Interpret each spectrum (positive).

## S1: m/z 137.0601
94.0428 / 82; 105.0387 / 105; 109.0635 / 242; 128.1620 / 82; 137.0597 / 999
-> C8H9O2+; most likely C8H8O2 as [M+H]+. No structure assigned. Retention 3.5 min.

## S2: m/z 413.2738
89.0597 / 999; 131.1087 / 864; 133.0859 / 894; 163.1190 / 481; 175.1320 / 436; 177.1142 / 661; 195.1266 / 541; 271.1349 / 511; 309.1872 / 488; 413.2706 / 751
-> Ion formula probably C19H41O9+. Some main peaks are unassigned, so the spectrum may be mixed. Retention 3.5 min.

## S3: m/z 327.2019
87.0449 / 86 (C4H7O2+); 89.0589 / 409 (C4H9O2+ (piece *CCOCCO)); 90.0652 / 92; 123.0583 / 87; 133.0848 / 999 (C6H13O3+ (piece *CCOCCOCCO)); 165.1062 / 80; 177.1122 / 222 (C8H17O4+ (piece *CCOCCOCCOCCO)); 221.1375 / 92 (C10H21O5+ (piece *CCOCCOCCOCCOCCO)); 239.1456 / 98; 327.2013 / 803 (C14H31O8+ (precursor))
-> Likely heptaethylene glycol, OCCOCCOCCOCCOCCOCCOCCO (C14H30O8, [M+H]+). A better scan would help confirm this. (p = 0.74). Retention 3.5 min.
Ranked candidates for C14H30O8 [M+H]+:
heptaethylene glycol, OCCOCCOCCOCCOCCOCCOCCO (74%)
not listed (26%)

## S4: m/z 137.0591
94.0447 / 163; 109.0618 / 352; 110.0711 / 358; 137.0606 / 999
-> Ion formula probably C8H9O2+. Retention 3.5 min.

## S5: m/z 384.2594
89.0588 / 386 (C4H9O2+); 131.0677 / 150; 133.0860 / 999 (C6H13O3+); 177.1115 / 574 (C8H17O4+); 221.1381 / 139 (C10H21O5+); 281.1974 / 145 (C13H29O6+); 309.1887 / 124 (C14H29O7+ (C3H9NO lost)); 367.2322 / 583 (C17H35O8+ (NH3 lost)); 368.2353 / 135; 384.2586 / 514 (C17H38NO8+ (precursor))
-> C17H38NO8+; most likely C17H34O8 as [M+NH4]+. No structure assigned. A better scan would help confirm this. (p = 0.86). Retention 3.6 min.
Ranked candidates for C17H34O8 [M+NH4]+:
C=C(C)OCCOCCOCCOCCOCCOCCOCCO (16%)
CC1(C)OCCOCCOCCOCCOCCOCCOCCO1 (in silico) (12%)
not listed (72%)

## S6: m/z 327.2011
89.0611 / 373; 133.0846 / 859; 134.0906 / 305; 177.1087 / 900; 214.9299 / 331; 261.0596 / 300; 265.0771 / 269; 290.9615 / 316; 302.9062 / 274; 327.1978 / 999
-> Ion formula probably C14H31O8+. Some main peaks are unassigned, so the spectrum may be mixed. Retention 3.6 min.

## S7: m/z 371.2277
89.0593 / 288 (C4H9O2+); 133.0864 / 612 (C6H13O3+); 134.0892 / 47; 177.1107 / 301 (C8H17O4+); 221.1361 / 55; 239.1443 / 63; 265.1634 / 120 (C12H25O6+); 283.1706 / 51; 327.2029 / 90 (C14H31O8+ (C2H4O lost)); 371.2281 / 999 (C16H35O9+ (precursor))
-> C16H35O9+; most likely C16H34O9 as [M+H]+. No structure assigned. (p = 0.97). Retention 3.6 min.
Ranked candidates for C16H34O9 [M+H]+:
Octaethylene glycol, OCCOCCOCCOCCOCCOCCOCCOCCO (30%)
not listed (70%)

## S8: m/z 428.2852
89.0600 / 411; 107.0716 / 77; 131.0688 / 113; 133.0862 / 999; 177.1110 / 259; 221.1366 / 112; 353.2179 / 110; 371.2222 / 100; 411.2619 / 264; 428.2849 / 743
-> Formula candidates: C19H42NO9+ (72% of fragment height). The first would be C19H38O9 as [M+NH4]+. Assuming C19H42NO9+: assigned ions: 411.2619 C19H39O9+, 353.2179 C16H33O8+, 221.1366 C10H21O5+, 177.1110 C8H17O4+, 133.0862 C6H13O3+, 131.0688 C6H11O3+, 107.0716 C4H11O3+, 89.0600 C4H9O2+. Retention 3.7 min.

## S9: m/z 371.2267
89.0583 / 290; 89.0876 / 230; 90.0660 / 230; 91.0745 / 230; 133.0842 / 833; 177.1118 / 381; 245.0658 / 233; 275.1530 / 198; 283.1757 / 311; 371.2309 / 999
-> Composition C16H35O9+; not identified further. Some main peaks are unassigned, so the spectrum may be mixed. Retention 3.7 min.

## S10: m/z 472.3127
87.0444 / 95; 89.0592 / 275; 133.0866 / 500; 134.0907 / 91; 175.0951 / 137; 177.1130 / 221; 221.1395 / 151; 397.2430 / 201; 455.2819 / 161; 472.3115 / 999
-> Small ions: 89.0592 C4H9O2+, 87.0444 C4H7O2+. Commonly read as 89.0592 (polyethylene glycol unit), though other structures fit. Retention 3.7 min.

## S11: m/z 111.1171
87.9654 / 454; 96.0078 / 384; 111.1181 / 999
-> Ion formula probably C8H15+. Another ion of the same compound would help confirm this. Retention 3.8 min.

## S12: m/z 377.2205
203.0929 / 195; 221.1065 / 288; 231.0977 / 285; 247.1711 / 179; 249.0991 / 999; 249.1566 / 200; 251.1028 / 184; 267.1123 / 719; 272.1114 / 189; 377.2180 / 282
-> Formula candidates: C17H34N2O5P+ (75% of fragment height). Retention 3.8 min.

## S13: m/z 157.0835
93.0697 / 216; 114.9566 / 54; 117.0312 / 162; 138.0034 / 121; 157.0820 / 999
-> Ion formula probably C6H14NaO3+. Another ion of the same compound would help confirm this. Retention 3.9 min.

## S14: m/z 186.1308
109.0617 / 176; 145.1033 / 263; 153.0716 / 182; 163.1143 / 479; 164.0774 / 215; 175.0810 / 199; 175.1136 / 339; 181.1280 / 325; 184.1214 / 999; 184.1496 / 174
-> No annotation. Retention 3.9 min.

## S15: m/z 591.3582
89.0597 / 482 (C4H9O2+ (piece *CCOCCO)); 131.0698 / 211 (C6H11O3+); 133.0869 / 539 (C6H13O3+ (piece *CCOCCOCCO)); 177.1106 / 331 (C8H17O4+ (piece *CCOCCOCCOCCO)); 219.1738 / 89 (C15H23O+); 221.1381 / 219 (C10H21O5+ (piece *CCOCCOCCOCCOCCO)); 309.1922 / 111 (C14H29O7+ (piece *CCOCCOCCOCCOCCOCCOCCO)); 337.2328 / 86; 451.4970 / 99; 591.3597 / 999 (C26H55O14+ (precursor))
-> Likely HO-PEG13-OH, OCCOCCOCCOCCOCCOCCOCCOCCOCCOCCOCCOCCOCCO (C26H54O14, [M+H]+). Class: Organooxygen compounds. (p = 0.83). Retention 3.9 min.
Ranked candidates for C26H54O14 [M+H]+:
HO-PEG13-OH, OCCOCCOCCOCCOCCOCCOCCOCCOCCOCCOCCOCCOCCO (83%)
not listed (17%)

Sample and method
Organism listed for the study: Homo sapiens
Mass spectrometer: maXis
Method: UPLC-Q-TOF maXis positive mode
Material: personal beauty product
Study: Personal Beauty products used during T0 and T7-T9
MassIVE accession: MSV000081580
